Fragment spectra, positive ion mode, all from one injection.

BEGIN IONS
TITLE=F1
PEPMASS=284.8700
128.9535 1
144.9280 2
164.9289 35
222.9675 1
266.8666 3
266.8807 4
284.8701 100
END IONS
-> Reads as inorganic or metal-containing ion. Estimated probability 0.80. Observed at 0.4 min.

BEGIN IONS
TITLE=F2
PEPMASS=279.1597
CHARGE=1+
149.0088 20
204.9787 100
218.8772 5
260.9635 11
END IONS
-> The ion is C16H23O4+. This scan alone may not settle the call. Much of the strong signal is not assigned to this ion. Observed at 2.0 min.

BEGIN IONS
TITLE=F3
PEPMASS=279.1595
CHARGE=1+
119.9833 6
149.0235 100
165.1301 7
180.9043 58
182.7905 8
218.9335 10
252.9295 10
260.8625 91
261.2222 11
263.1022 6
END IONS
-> The ion is C16H23O4+. This scan alone may not settle the call. Observed at 1.1 min.

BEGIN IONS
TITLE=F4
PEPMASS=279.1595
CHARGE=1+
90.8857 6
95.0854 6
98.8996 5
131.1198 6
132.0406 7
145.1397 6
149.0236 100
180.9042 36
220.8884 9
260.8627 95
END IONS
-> The ion is C16H23O4+. This scan alone may not settle the call. Observed at 1.3 min.

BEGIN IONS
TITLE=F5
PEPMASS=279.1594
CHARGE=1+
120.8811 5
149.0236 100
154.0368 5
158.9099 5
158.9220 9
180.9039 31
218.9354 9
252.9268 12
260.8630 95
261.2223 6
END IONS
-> The ion is C16H23O4+. This scan alone may not settle the call. Observed at 1.7 min.

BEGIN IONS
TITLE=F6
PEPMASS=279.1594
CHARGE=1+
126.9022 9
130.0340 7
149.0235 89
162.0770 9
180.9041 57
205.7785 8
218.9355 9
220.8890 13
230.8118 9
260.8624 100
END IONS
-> The ion is C16H23O4+. This scan alone may not settle the call. Observed at 0.5 min.

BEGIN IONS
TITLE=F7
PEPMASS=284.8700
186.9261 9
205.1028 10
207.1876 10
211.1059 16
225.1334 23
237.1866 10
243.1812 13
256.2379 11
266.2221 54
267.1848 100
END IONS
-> Reads as inorganic or metal-containing ion. This scan alone may not settle the call. Estimated probability 0.78. Observed at 0.6 min.

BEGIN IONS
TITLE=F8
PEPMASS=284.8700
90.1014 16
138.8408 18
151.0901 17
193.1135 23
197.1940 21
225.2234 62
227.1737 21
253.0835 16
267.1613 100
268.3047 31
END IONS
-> Reads as inorganic or metal-containing ion. This scan alone may not settle the call. Estimated probability 0.78. Observed at 0.4 min.

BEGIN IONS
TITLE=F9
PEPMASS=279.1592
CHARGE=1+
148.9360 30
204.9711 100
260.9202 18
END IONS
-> The ion is C16H23O4+. This scan alone may not settle the call. Much of the strong signal is not assigned to this ion. Observed at 0.7 min.

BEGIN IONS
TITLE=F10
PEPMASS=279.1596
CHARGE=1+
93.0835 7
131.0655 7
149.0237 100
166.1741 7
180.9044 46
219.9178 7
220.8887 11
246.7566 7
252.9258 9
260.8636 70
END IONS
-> The ion is C16H23O4+. This scan alone may not settle the call. Observed at 0.3 min.

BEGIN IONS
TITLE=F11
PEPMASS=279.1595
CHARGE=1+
149.0236 100 C8H5O3+
158.9130 5
180.9041 14
198.8959 7
260.8646 32
274.2572 4
END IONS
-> C16H23O4+; most likely C16H22O4 as [M+H]+. No structure assigned. Class: Benzene and substituted derivatives. Estimated probability 0.86. Observed at 2.2 min.
Candidates for C16H22O4 [M+H]+, with the chance of each: Dibutyl phthalate, CCCCOC(=O)c1ccccc1C(=O)OCCCC (0.30) | MEHP, CCCCC(CC)COC(=O)c1ccccc1C(=O)O (0.11) | Diisobutyl phthalate, CC(C)COC(=O)c1ccccc1C(=O)OCC(C)C (0.10) | Octyl hydrogen phthalate, CCCCCCCCOC(=O)c1ccccc1C(=O)O (0.06) | not listed (0.43)

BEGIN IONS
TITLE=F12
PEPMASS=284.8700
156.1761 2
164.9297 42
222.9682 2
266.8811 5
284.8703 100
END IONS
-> Reads as inorganic or metal-containing ion. Estimated probability 0.80. Observed at 1.2 min.

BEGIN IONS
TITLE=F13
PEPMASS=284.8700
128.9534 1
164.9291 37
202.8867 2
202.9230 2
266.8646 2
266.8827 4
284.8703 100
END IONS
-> Reads as inorganic or metal-containing ion. Estimated probability 0.80. Observed at 0.2 min.

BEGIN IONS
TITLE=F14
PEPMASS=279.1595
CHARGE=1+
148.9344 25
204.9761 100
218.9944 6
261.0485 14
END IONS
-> Tentative composition C16H23O4+. This scan alone may not settle the call. Much of the strong signal is not assigned to this ion. Observed at 1.5 min.

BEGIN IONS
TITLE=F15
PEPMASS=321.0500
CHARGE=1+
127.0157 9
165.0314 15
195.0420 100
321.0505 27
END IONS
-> Formula candidates: C8H19O9P2+ 0.72; C14H15ClNaO5+ 0.14. Top candidate: [M+H]+ of C8H18O9P2. If C8H19O9P2+: fragments: 195.0420 C6H12O5P+, 165.0314 C5H10O4P+, 127.0157 C2H8O4P+. Observed at 2.4 min.

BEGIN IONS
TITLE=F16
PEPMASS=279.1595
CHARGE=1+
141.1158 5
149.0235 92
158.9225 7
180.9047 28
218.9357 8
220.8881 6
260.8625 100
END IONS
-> The ion is C16H23O4+. This scan alone may not settle the call. Observed at 1.5 min.

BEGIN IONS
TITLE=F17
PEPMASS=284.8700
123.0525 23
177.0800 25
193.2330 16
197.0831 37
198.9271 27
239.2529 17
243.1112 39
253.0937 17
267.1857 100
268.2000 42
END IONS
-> Reads as inorganic or metal-containing ion. This scan alone may not settle the call. Estimated probability 0.78. Observed at 1.0 min.

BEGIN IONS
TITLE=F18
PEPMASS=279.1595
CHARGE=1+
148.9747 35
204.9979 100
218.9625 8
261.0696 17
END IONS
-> Tentative composition C16H23O4+. This scan alone may not settle the call. Much of the strong signal is not assigned to this ion. Observed at 1.2 min.

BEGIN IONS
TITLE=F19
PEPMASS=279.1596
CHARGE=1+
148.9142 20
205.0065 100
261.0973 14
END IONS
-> Tentative composition C16H23O4+. This scan alone may not settle the call. Much of the strong signal is not assigned to this ion. Observed at 0.3 min.

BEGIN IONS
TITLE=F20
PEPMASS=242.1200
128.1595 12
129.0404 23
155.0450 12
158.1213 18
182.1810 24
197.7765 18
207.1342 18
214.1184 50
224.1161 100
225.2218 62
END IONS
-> Tentative composition C12H20NO2S+. This scan alone may not settle the call. Much of the strong signal is not assigned to this ion. Observed at 1.6 min.

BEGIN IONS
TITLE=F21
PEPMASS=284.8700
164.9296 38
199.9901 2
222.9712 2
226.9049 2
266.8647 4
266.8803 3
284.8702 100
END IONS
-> Reads as inorganic or metal-containing ion. Estimated probability 0.80. Observed at 0.6 min.

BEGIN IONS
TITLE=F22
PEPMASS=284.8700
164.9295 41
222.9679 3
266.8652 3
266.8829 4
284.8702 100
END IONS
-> Reads as inorganic or metal-containing ion. Estimated probability 0.80. Observed at 1.0 min.

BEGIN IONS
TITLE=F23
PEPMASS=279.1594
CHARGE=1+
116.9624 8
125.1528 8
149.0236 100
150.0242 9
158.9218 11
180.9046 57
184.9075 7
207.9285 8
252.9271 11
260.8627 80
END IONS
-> The ion is C16H23O4+. This scan alone may not settle the call. Observed at 0.1 min.

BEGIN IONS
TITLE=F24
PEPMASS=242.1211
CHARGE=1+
106.0648 2 C7H8N+
201.0694 2
214.0898 1 C10H16NO2S+ loss of C2H4
242.1207 100 C12H20NO2S+ (precursor)
END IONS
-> Tentative composition C12H20NO2S+. This scan alone may not settle the call. Estimated probability 0.70. Observed at 1.2 min.

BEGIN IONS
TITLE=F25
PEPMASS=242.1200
106.0649 1 C7H8N+
201.0695 1
242.1207 100 C12H20NO2S+ (precursor)
END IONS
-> Tentative composition C12H20NO2S+. This scan alone may not settle the call. Estimated probability 0.72. Observed at 1.6 min.

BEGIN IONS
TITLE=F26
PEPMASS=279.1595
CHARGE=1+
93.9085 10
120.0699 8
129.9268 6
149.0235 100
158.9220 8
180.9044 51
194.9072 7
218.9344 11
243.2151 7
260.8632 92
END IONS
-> The ion is C16H23O4+. This scan alone may not settle the call. Observed at 0.9 min.

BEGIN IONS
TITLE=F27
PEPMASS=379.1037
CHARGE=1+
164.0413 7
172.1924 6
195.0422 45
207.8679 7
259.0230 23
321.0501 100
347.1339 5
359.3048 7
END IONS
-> Formula candidates: C19H15N4O5+ 0.13. Observed at 2.3 min.

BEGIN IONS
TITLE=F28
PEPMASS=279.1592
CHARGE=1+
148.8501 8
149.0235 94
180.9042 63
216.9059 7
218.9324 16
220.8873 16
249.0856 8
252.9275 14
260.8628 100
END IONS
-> The ion is C16H23O4+. This scan alone may not settle the call. Observed at 0.7 min.

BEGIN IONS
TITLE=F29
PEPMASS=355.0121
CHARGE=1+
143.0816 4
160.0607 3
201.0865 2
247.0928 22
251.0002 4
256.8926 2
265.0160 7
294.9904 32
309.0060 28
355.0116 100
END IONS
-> Precursor loses CH2O2 to 309.0060, C2H4O2 to 294.9904. By mass alone: 143.0816 C6H11N2O2+. Observed at 2.2 min.

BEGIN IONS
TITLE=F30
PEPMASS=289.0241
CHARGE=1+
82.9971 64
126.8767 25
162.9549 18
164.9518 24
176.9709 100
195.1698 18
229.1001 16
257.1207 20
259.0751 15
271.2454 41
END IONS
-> The ion is C7H15O8P2+. This scan alone may not settle the call. Much of the strong signal is not assigned to this ion. Observed at 2.4 min.

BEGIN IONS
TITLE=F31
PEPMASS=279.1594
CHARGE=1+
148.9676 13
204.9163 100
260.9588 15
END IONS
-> The ion is C16H23O4+. This scan alone may not settle the call. Much of the strong signal is not assigned to this ion. Observed at 0.5 min.

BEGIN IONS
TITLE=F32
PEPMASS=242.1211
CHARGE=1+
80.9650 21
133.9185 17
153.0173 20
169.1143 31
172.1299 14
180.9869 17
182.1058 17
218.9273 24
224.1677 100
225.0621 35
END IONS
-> Tentative composition C12H20NO2S+. This scan alone may not settle the call. Much of the strong signal is not assigned to this ion. Observed at 1.2 min.

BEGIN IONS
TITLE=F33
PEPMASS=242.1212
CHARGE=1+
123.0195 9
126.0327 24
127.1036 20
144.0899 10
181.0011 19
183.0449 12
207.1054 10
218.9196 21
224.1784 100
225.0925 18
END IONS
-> Tentative composition C12H20NO2S+. This scan alone may not settle the call. Much of the strong signal is not assigned to this ion. Observed at 1.4 min.

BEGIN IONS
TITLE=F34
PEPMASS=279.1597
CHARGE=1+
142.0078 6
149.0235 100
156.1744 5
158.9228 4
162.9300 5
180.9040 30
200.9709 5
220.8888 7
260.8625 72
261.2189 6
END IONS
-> The ion is C16H23O4+. This scan alone may not settle the call. Observed at 1.9 min.

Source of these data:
Organism: Homo sapiens
Instrument: LTQ Velos ETD
Clinical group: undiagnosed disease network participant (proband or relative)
Material: blood plasma
Method: LC-MS/MS lipidomics, positive mode
Data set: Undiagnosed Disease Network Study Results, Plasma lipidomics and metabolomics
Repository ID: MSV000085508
